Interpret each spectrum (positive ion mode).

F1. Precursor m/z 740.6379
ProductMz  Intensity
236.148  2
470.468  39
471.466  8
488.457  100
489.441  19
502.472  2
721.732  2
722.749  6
Ion formula C44H86NO7+; adduct and structure open. Class: Glycerolipids. A better scan would help confirm this. Observed at 1351 s.
Fragment ions: 488.457 = C33H60O2+•

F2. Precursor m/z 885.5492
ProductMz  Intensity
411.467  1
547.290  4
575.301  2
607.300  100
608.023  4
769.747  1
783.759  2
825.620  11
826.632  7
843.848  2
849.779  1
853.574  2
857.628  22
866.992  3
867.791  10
[M+H]+ of C55H72N4O6; a weak lead is Pheophytin-b, C=Cc1c(C)c2cc3nc(c4c5[nH]c(cc6nc(cc1[nH]2)C(C=O)=C6CC)c(C)c5C(=O)C4C(=O)OC)C(CCC(=O)OCC=C(C)CCCC(C)CCCC(C)CCCC(C)C)C3C or something close to it. A better scan would help confirm this. Observed at 1353 s.
Fragment ions: 607.300 = C37H41N3O5+•; 547.290 = C31H39N4O5+
Ranked candidates for C55H72N4O6 [M+H]+: Pheophytin-b, C=Cc1c(C)c2cc3nc(c4c5[nH]c(cc6nc(cc1[nH]2)C(C=O)=C6CC)c(C)c5C(=O)C4C(=O)OC)C(CCC(=O)OCC=C(C)CCCC(C)CCCC(C)CCCC(C)C)C3C 61%; other 39%

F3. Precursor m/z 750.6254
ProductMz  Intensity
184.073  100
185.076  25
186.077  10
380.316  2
Ion formula probably C42H87NO7P+. The selected precursor is its M+2 isotope peak. Observed at 1355 s.

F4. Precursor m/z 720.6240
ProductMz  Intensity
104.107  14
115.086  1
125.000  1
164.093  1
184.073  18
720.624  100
A weak lead: LPC O-33:0, C41H86NO6P, [M+H]+. Observed at 1357 s.
Fragment ions: 720.624 = C41H87NO6P+ (precursor); 184.073 = C5H15NO4P+; 104.107 = C5H14NO+

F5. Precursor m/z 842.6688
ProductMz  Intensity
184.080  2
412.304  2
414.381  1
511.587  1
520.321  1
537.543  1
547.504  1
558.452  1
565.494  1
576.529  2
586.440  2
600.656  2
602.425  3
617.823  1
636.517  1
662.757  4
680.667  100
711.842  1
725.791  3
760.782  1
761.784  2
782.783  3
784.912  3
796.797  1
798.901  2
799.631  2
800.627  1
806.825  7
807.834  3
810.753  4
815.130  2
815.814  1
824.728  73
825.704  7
Ion C48H92NO10+, likely [M+H]+ of C48H91NO10; structure open. A better scan would help confirm this. Observed at 1357 s.

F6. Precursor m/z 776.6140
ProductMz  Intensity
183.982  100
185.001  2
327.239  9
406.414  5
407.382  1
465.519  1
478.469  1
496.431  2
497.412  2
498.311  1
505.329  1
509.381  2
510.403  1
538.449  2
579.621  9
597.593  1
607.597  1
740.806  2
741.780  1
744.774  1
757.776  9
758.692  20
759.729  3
Ion formula probably C43H87NO8P+. A better scan would help confirm this. Some main peaks are unassigned, so the spectrum may be mixed. Observed at 1359 s.

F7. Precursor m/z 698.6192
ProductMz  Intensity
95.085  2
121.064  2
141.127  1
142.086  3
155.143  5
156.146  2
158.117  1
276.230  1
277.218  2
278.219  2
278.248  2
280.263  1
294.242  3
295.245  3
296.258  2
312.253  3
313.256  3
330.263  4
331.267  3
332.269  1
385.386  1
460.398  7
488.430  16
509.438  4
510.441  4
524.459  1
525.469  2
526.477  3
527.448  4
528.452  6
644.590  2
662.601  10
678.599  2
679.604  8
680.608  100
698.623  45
Reads as inorganic or metal-containing ion. A better scan would help confirm this. Observed at 1361 s.

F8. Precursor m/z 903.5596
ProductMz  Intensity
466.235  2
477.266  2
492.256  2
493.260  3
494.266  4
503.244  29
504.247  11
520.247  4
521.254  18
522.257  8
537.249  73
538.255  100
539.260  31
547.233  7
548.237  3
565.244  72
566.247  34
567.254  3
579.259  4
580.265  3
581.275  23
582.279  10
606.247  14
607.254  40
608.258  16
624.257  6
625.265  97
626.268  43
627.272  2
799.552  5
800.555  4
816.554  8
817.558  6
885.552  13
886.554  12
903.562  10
[M+H]+ of C55H74N4O7; a weak lead is C=Cc1c(C)c2cc3nc(c4c5nc(cc6[nH]c(cc1[nH]2)c(C)c6CC)C(C)=C5C(=O)OC4(O)C(=O)OC)C(CCC(=O)OCC=C(C)CCCC(C)CCCC(C)CCCC(C)C)C3C or something close to it. Observed at 1365 s.
Fragment ions: 903.562 = C55H75N4O7+ (precursor); 886.554 = C55H74N4O6+•; 885.552 = C55H73N4O6+ (H2O lost); 817.558 = C52H73N4O4+ (C3H2O3 lost); 816.554 = C54H74NO5+ (CHN3O2 lost); 799.552 = C52H71N4O3+; 625.265 = C35H37N4O7+; 607.254 = C35H35N4O6+; 606.247 = C37H36NO7+; 547.233 = C33H31N4O4+; 520.247 = C34H34NO4+
Ranked candidates for C55H74N4O7 [M+H]+: C=Cc1c(C)c2cc3nc(c4c5nc(cc6[nH]c(cc1[nH]2)c(C)c6CC)C(C)=C5C(=O)OC4(O)C(=O)OC)C(CCC(=O)OCC=C(C)CCCC(C)CCCC(C)CCCC(C)C)C3C 60%; other 40%

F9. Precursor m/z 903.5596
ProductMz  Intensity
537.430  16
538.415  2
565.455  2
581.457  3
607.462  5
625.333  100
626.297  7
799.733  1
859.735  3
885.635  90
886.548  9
Ion formula probably C55H75N4O7+. A better scan would help confirm this. Observed at 1365 s.

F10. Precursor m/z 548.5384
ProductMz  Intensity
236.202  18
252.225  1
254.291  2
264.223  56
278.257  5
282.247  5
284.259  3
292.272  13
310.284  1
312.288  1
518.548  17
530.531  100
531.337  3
Ion formula probably C36H70NO2+. A better scan would help confirm this. Observed at 1366 s.

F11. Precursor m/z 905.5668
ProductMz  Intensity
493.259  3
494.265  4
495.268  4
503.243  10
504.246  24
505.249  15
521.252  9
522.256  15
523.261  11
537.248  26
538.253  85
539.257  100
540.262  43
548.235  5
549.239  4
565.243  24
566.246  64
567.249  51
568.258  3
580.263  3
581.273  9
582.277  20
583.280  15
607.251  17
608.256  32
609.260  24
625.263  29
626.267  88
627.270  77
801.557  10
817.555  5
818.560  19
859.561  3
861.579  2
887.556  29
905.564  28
[M+H]+ of C55H74N4O7; a weak lead is C=Cc1c(C)c2cc3nc(c4c5nc(cc6[nH]c(cc1[nH]2)c(C)c6CC)C(C)=C5C(=O)OC4(O)C(=O)OC)C(CCC(=O)OCC=C(C)CCCC(C)CCCC(C)CCCC(C)C)C3C or something close to it. The selected precursor is its M+2 isotope peak. Observed at 1366 s.

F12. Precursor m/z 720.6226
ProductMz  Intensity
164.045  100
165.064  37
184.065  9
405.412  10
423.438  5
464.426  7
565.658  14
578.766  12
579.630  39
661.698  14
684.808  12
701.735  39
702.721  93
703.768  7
Ion formula probably C41H87NO6P+. A better scan would help confirm this. Observed at 1367 s.

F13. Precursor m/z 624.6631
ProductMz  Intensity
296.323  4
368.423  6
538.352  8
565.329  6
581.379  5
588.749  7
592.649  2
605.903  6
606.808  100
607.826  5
Reads as inorganic or metal-containing ion. A better scan would help confirm this. Observed at 1368 s.

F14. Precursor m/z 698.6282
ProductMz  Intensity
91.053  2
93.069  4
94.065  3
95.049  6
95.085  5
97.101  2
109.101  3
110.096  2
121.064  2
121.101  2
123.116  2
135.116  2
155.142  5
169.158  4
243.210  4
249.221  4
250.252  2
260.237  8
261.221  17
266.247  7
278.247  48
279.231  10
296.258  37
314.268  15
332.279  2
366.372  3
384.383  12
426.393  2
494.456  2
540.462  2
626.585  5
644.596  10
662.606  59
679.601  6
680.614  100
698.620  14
Ion C42H84NO6+, likely [M+H]+ of C42H83NO6; structure open. Observed at 1369 s.
Fragment ions: 698.620 = C42H84NO6+ (precursor); 680.614 = C42H82NO5+ (H2O lost); 662.606 = C42H80NO4+ (2 H2O lost); 644.596 = C42H78NO3+ (3 H2O lost); 626.585 = C42H76NO2+ (H8O4 lost); 384.383 = C24H50NO2+; 314.268 = C18H36NO3+; 296.258 = C18H34NO2+; 279.231 = C18H31O2+; 278.247 = C18H32NO+; 266.247 = C17H32NO+; 261.221 = C18H29O+; 260.237 = C18H30N+; 249.221 = C17H29O+; 243.210 = C18H27+; 155.142 = C10H19O+; 95.085 = C7H11+; 95.049 = C6H7O+

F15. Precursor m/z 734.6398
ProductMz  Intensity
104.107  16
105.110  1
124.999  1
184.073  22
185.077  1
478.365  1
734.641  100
A weak lead: PC O-34:0, C42H88NO6P, [M+H]+. Observed at 1370 s.
Fragment ions: 734.641 = C42H89NO6P+ (precursor); 184.073 = C5H15NO4P+; 104.107 = C5H14NO+

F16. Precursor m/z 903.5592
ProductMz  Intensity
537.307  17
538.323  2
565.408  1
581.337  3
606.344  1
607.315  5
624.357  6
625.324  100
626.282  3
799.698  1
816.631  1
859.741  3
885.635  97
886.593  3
[M+H]+ of C55H74N4O7; a weak lead is C=Cc1c(C)c2cc3nc(c4c5nc(cc6[nH]c(cc1[nH]2)c(C)c6CC)C(C)=C5C(=O)OC4(O)C(=O)OC)C(CCC(=O)OCC=C(C)CCCC(C)CCCC(C)CCCC(C)C)C3C or something close to it. A better scan would help confirm this. Observed at 1374 s.
Fragment ions: 625.324 = C38H45N2O6+; 624.357 = C42H46N3O2+; 607.315 = C38H43N2O5+; 537.307 = C30H41N4O5+
Ranked candidates for C55H74N4O7 [M+H]+: C=Cc1c(C)c2cc3nc(c4c5nc(cc6[nH]c(cc1[nH]2)c(C)c6CC)C(C)=C5C(=O)OC4(O)C(=O)OC)C(CCC(=O)OCC=C(C)CCCC(C)CCCC(C)CCCC(C)C)C3C 57%; other 43%

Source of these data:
Source given for the study: soil microbial community
Acquired on: LTQ Orbitrap Velos Pro
Study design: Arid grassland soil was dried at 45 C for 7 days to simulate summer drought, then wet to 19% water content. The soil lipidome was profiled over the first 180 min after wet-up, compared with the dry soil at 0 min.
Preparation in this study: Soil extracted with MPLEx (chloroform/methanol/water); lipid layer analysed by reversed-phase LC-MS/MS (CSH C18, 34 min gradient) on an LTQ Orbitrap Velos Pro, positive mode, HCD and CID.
Material: arid grassland soil
Method: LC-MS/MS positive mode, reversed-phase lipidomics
Treatment: dry soil, no rewetting
Time: 0 min after wet-up
Title: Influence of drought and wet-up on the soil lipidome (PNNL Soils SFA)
Tags: soil lipidomics, drought, wet-up
